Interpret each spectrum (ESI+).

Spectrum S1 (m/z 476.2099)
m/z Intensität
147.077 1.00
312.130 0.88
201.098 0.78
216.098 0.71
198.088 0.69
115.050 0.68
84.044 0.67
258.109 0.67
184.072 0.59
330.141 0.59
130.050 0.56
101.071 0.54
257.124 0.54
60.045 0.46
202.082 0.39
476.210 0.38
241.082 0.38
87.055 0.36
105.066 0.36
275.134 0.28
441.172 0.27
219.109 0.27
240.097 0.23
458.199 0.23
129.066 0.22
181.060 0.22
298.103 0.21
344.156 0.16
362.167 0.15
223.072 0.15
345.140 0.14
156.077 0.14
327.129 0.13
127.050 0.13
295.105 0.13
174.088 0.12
Mass differences fit H2O to 458.199, H2O + NH3 to 441.172. Low-mass fragments fit 174.088 C6H12N3O3+, 156.077 C6H10N3O2+, 147.077 C5H11N2O3+, 130.050 C5H8NO3+, 129.066 C5H9N2O2+, 127.050 C5H7N2O2+, 115.050 C4H7N2O2+, 105.066 C3H9N2O2+, 101.071 C4H9N2O+, 87.055 C3H7N2O+, 84.044 C4H6NO+, 60.045 C2H6NO+. Possible markers: 84.044 (glutamate or glutamine fragment). Candidate ion formulas, none certain: C17H30N7O9+ (100% of fragment height). Eluted at 43 s. CE 32.

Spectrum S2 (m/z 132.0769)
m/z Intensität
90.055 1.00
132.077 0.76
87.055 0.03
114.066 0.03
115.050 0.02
Likely Creatine, CN(CC(=O)O)C(=N)N (C4H9N3O2, [M+H]+). Eluted at 41 s. CE 32.
Possible structures for C4H9N3O2 [M+H]+ (probability): 86% Creatine, CN(CC(=O)O)C(=N)N; 14% something else
Peak assignments: 90.055 = C3H8NO2+ (loss of CH2N2); 132.077 = C4H10N3O2+ precursor

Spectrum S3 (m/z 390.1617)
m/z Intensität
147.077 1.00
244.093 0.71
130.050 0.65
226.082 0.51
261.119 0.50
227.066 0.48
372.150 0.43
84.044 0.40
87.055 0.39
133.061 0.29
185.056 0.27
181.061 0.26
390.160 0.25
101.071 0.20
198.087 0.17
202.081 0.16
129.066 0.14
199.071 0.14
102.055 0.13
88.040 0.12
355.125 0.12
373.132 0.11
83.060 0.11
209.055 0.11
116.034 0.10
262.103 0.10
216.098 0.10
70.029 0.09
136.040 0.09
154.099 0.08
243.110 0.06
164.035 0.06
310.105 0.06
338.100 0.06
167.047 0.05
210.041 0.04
[M+H]+ of C14H23N5O8; a weak lead is Asp-Gln-Gln, NC(=O)CCC(NC(=O)C(CCC(N)=O)NC(=O)C(N)CC(=O)O)C(=O)O or something close to it. Eluted at 44 s. CE 32.
Peak assignments: 70.029 = C3H4NO+; 83.060 = C4H7N2+; 84.044 = C4H6NO+; 87.055 = C3H7N2O+; 88.040 = C3H6NO2+; 101.071 = C4H9N2O+; 102.055 = C4H8NO2+; 116.034 = C4H6NO3+; 129.066 = C5H9N2O2+; 130.050 = C5H8NO3+; 133.061 = C4H9N2O3+; 136.040 = C7H6NO2+; 147.077 = C5H11N2O3+; 164.035 = C8H6NO3+; 181.061 = C8H9N2O3+; 185.056 = C7H9N2O4+; 198.087 = C8H12N3O3+ (loss of C6H12N2O5); 199.071 = C8H11N2O4+ (loss of C6H13N3O4); 202.081 = C7H12N3O4+ (loss of C7H12N2O4); 209.055 = C9H9N2O4+ (loss of C5H15N3O4); 216.098 = C8H14N3O4+ (loss of C6H10N2O4); 226.082 = C9H12N3O4+ (loss of C5H12N2O4); 227.066 = C9H11N2O5+ (loss of C5H13N3O3); 244.093 = C9H14N3O5+ (loss of C5H10N2O3); 261.119 = C9H17N4O5+ (loss of C5H7NO3); 262.103 = C9H16N3O6+ (loss of C5H8N2O2); 310.105 = C13H16N3O6+ (loss of CH8N2O2); 355.125 = C14H19N4O7+ (loss of H2O + NH3); 390.160 = C14H24N5O8+ precursor

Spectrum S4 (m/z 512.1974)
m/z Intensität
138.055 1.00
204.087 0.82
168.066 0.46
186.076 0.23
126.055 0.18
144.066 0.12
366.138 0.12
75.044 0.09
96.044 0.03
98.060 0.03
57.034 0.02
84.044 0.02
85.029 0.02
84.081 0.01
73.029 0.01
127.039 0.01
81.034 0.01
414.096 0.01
[M+H-H2O]+ of C20H35NO15; a weak lead is globo-H, CC(=O)NC1C(O)OC(CO)C(O)C1OC1OC(CO)C(O)C(O)C1OC1OC(C)C(O)C(O)C1O or something close to it. Eluted at 44 s. CE 32.
Possible structures for C20H35NO15 [M+H-H2O]+ (probability): 31% globo-H, CC(=O)NC1C(O)OC(CO)C(O)C1OC1OC(CO)C(O)C(O)C1OC1OC(C)C(O)C(O)C1O; 8% Glycan Le-X Trisaccharide, CC(=O)NC1C(O)OC(CO)C(OC2OC(CO)C(O)C(O)C2O)C1OC1OC(C)C(O)C(O)C1O; 6% Glycan Le-A Trisaccharide, CC(=O)NC1C(O)OC(CO)C(OC2OC(C)C(O)C(O)C2O)C1OC1OC(CO)C(O)C(O)C1O; 55% something else
Peak assignments: 75.044 = C3H7O2+; 126.055 = C6H8NO2+; 138.055 = C7H8NO2+; 144.066 = C6H10NO3+; 168.066 = C8H10NO3+; 186.076 = C8H12NO4+; 204.087 = C8H14NO5+

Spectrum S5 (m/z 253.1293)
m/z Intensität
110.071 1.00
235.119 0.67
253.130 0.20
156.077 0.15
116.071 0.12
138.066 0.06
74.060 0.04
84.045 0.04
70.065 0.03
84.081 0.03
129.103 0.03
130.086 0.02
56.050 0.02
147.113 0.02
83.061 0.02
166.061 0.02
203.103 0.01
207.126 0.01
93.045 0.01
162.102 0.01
[M+H]+ of C11H16N4O3; a weak lead is Histidylproline, NC(Cc1c[nH]cn1)C(=O)N1CCCC1C(=O)O or something close to it. Eluted at 43 s. CE 32.
Possible structures for C11H16N4O3 [M+H]+ (probability): 54% Histidylproline, NC(Cc1c[nH]cn1)C(=O)N1CCCC1C(=O)O; 3% Pro-His, O=C(O)C(Cc1cnc[nH]1)NC(=O)C1CCCN1; 43% something else
Peak assignments: 74.060 = C3H8NO+ (loss of C8H9N3O2); 84.045 = C4H6NO+ (loss of C7H11N3O2); 110.071 = C5H8N3+ (loss of C6H9NO3); 116.071 = C5H10NO2+ (loss of C6H7N3O); 138.066 = C6H8N3O+ (loss of C5H9NO2); 156.077 = C6H10N3O2+ (loss of C5H7NO); 235.119 = C11H15N4O2+ (loss of H2O); 253.130 = C11H17N4O3+ precursor

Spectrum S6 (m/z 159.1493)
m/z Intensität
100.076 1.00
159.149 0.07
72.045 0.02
C8H19N2O+; most likely C8H19N2O as [M]+. No structure assigned. Eluted at 44 s. CE 32.
Possible structures for C8H19N2O [M]+ (probability): 48% 3-acetamidopropyl(trimethyl)azanium, CC(=O)NCCC[N+](C)(C)C; 52% something else
Peak assignments: 100.076 = C5H10NO+ (loss of C3H9N); 159.149 = C8H19N2O+ precursor

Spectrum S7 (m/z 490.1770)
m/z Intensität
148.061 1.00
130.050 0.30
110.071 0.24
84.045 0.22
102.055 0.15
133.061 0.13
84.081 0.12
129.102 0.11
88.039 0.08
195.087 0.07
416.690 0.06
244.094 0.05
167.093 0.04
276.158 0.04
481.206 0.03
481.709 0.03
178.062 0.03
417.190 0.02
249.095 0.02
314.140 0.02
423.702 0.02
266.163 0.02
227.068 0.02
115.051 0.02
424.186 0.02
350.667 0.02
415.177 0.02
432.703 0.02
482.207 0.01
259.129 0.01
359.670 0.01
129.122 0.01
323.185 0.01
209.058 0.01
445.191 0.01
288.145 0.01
Low-mass fragments fit 148.061 C5H10NO4+, 130.050 C5H8NO3+, 129.102 C6H13N2O+, 110.071 C5H8N3+, 102.055 C4H8NO2+, 88.039 C3H6NO2+, 84.081 C5H10N+, 84.045 C4H6NO+. Possible markers: 110.071 (histidine immonium), 84.045 (glutamate or glutamine fragment). Eluted at 41 s. CE 32.

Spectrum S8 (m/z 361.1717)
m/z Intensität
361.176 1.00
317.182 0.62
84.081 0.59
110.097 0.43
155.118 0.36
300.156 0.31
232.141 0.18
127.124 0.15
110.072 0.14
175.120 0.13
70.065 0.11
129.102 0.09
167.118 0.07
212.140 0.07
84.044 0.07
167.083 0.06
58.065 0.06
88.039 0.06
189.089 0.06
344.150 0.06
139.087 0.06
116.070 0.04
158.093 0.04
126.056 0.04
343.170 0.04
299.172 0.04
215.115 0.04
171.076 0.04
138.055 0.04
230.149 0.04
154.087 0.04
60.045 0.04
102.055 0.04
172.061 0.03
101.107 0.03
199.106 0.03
Mass differences fit CO2 to 317.182. Low-mass fragments fit 171.076 C7H11N2O3+, 167.118 C9H15N2O+, 158.093 C6H12N3O2+, 155.118 C8H15N2O+, 154.087 C8H12NO2+, 139.087 C7H11N2O+, 138.055 C7H8NO2+, 129.102 C6H13N2O+, 127.124 C7H15N2+, 116.070 C5H10NO2+, 110.097 C7H12N+, 110.072 C5H8N3+, 102.055 C4H8NO2+, 101.107 C5H13N2+, 88.039 C3H6NO2+, 84.081 C5H10N+, 84.044 C4H6NO+, 70.065 C4H8N+, 60.045 C2H6NO+, 58.065 C3H8N+. Possible markers: 110.072 (histidine immonium), 84.081 (lysine or pipecolate immonium), 70.065 (proline immonium). The spectrum may be mixed. Eluted at 43 s. CE 32.

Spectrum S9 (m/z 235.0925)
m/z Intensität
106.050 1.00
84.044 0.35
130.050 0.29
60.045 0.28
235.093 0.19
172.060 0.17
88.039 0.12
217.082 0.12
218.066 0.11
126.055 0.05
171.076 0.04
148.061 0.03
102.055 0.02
Likely NC(CCC(=O)NC(CO)C(=O)O)C(=O)O (C8H14N2O6, [M+H]+). Eluted at 40 s. CE 32.
Possible structures for C8H14N2O6 [M+H]+ (probability): 77% NC(CCC(=O)NC(CO)C(=O)O)C(=O)O; 23% something else
Peak assignments: 60.045 = C2H6NO+ (loss of C6H9NO5); 84.044 = C4H6NO+ (loss of C4H9NO5); 88.039 = C3H6NO2+ (loss of C5H9NO4); 106.050 = C3H8NO3+ (loss of C5H7NO3); 126.055 = C6H8NO2+ (loss of C2H7NO4); 130.050 = C5H8NO3+ from *C(=O)CCC(N)C(=O)O; 172.060 = C7H10NO4+ (loss of CH5NO2); 217.082 = C8H13N2O5+ (loss of H2O); 218.066 = C8H12NO6+ (loss of NH3); 235.093 = C8H15N2O6+ precursor

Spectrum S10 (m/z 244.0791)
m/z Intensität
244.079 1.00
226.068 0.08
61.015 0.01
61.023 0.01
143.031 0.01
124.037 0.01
Tentatively N-Acetyl-D-Mannosamine, CC(=O)NC(C=O)C(O)C(O)C(O)CO (C8H15NO6, [M+Na]+). Eluted at 45 s. CE 32.
Possible structures for C8H15NO6 [M+Na]+ (probability): 68% N-Acetyl-D-Mannosamine, CC(=O)NC(C=O)C(O)C(O)C(O)CO; 7% N-acetylglucosamine, CC(=O)NC1C(O)OC(CO)C(O)C1O; 25% something else
Peak assignments: 124.037 = C4H7NNaO2+ (loss of C4H8O4); 143.031 = C4H8NaO4+ (loss of C4H7NO2); 226.068 = C8H13NNaO5+ (loss of H2O); 244.079 = C8H15NNaO6+ precursor

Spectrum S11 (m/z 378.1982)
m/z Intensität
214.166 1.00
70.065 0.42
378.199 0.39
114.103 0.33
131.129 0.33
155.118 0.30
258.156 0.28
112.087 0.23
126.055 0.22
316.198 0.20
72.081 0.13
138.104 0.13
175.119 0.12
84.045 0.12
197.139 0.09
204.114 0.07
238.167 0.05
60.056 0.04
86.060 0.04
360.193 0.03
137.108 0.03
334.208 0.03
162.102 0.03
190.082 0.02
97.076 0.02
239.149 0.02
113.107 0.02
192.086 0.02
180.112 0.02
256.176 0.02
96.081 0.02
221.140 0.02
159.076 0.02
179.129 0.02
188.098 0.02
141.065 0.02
Best ion formula, uncertain: C14H28N5O7+. Another ion of the same compound would help confirm this. Eluted at 44 s. CE 32.
Peak assignments: 70.065 = C4H8N+; 72.081 = C4H10N+; 84.045 = C4H6NO+; 86.060 = C4H8NO+; 112.087 = C5H10N3+; 114.103 = C5H12N3+; 126.055 = C6H8NO2+; 131.129 = C5H15N4+; 138.104 = C7H12N3+; 155.118 = C8H15N2O+; 175.119 = C6H15N4O2+; 204.114 = C11H14N3O+ (loss of C3H14N2O6); 214.166 = C9H20N5O+ (loss of C5H8O6); 238.167 = C11H20N5O+ (loss of C3H8O6); 258.156 = C10H20N5O3+ (loss of C4H8O4); 316.198 = C13H26N5O4+ (loss of CH2O3); 378.199 = C14H28N5O7+ precursor

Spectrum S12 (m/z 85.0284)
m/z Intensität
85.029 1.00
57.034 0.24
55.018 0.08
C4H5O2+; most likely C4H4O2 as [M+H]+. No structure assigned. Eluted at 40 s. CE 32.
Possible structures for C4H6O3 [M+H-H2O]+ (probability): 11% T-HCA, O=C(O)C=CCO; 89% something else
Peak assignments: 55.018 = C3H3O+ (loss of CH2O); 57.034 = C3H5O+ (loss of CO); 85.029 = C4H5O2+ precursor

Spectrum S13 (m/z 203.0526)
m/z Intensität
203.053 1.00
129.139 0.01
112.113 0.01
Best ion formula, uncertain: C6H12NaO6+. This scan alone may not settle the call. Eluted at 40 s. CE 32.

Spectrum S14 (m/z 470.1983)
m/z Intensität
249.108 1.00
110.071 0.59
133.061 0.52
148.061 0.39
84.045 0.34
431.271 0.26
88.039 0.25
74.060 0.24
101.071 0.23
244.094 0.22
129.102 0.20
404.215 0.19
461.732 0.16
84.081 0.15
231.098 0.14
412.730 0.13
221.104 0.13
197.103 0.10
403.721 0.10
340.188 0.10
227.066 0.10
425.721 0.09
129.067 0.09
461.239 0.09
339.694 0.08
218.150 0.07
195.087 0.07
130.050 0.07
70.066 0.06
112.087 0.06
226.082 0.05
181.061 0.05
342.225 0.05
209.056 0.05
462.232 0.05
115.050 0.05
Candidate ion formulas, none certain: C17H32N3O12+ (73% of fragment height). The first would be C17H31N3O12 as [M+H]+. Under C17H32N3O12+: fragment formulas: 340.188 C16H26N3O5+, 249.108 C9H17N2O6+, 244.094 C9H14N3O5+, 231.098 C9H15N2O5+, 227.066 C9H11N2O5+, 226.082 C9H12N3O4+, 218.150 C9H20N3O3+, 209.056 C9H9N2O4+, 195.087 C7H15O6+, 181.061 C8H9N2O3+, 148.061 C5H10NO4+, 133.061 C4H9N2O3+, 130.050 C5H8NO3+, 129.102 C6H13N2O+, 115.050 C4H7N2O2+, 112.087 C5H10N3+, 110.071 C5H8N3+, 101.071 C4H9N2O+, 88.039 C3H6NO2+, 84.081 C5H10N+, 84.045 C4H6NO+, 74.060 C3H8NO+, 70.066 C4H8N+. The spectrum may be mixed. Eluted at 45 s. CE 32.

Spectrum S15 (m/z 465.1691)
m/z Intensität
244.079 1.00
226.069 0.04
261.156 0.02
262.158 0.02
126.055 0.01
Best ion formula, uncertain: C16H30N2NaO12+. Eluted at 44 s. CE 32.
Peak assignments: 244.079 = C8H15NNaO6+

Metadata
Organism or sample type: Homo sapiens
Instrument: Thermo Q Exactive HF-X Orbitrap
Birth outcome: Not-live birth
Material: seminal plasma
Clinical group: low semen quality
Sample metadata: seminal quality: LSQ; chromatography: Reversed phase; Acquity UPLC HSS T3 C18 (100 x 2.1mm, 1.8um)
Data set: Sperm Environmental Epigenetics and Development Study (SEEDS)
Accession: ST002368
